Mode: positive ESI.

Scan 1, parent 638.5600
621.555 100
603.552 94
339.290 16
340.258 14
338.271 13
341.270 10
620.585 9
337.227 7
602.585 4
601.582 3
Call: Reads as inorganic or metal-containing ion. Retention 22.4 min.

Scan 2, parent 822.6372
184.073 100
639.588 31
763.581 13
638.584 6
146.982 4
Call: Tentatively the lipid PC O-40:5 (C48H88NO7P, [M+H]+). Retention 22.7 min.
Fragment ions: 639.588: C47H75+ (loss of CH14NO7P); 184.073: C5H15NO4P+

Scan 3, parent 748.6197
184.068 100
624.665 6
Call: The ion is C42H87NO7P+. Much of the strong signal is not assigned to this ion. Retention 22.8 min.

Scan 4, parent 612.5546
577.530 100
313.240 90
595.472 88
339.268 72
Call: Best ion formula, uncertain: C37H74NO5+. A better scan would help confirm this. Much of the strong signal is not assigned to this ion. Retention 23.2 min.

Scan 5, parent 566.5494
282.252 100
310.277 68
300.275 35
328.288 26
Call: Best ion formula, uncertain: C36H72NO3+. A better scan would help confirm this. Much of the strong signal is not assigned to this ion. Retention 23.4 min.

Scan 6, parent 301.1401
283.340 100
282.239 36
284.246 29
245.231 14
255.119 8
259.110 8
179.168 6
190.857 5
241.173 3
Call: The ion is C16H22NaO4+. This ion alone may not settle the call. Retention 23.4 min.

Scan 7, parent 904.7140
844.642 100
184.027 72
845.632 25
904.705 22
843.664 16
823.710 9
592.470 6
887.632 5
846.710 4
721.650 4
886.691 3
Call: Best ion formula, uncertain: C54H99NO7P+. A better scan would help confirm this. Retention 23.9 min.

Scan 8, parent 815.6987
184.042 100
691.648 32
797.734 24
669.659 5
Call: Best ion formula, uncertain: C47H96N2O6P+. Retention 23.9 min.

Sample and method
MS platform: LTQ Velos ETD
Method: LC-MS/MS lipidomics, positive mode
Run type: pooled QC
Study: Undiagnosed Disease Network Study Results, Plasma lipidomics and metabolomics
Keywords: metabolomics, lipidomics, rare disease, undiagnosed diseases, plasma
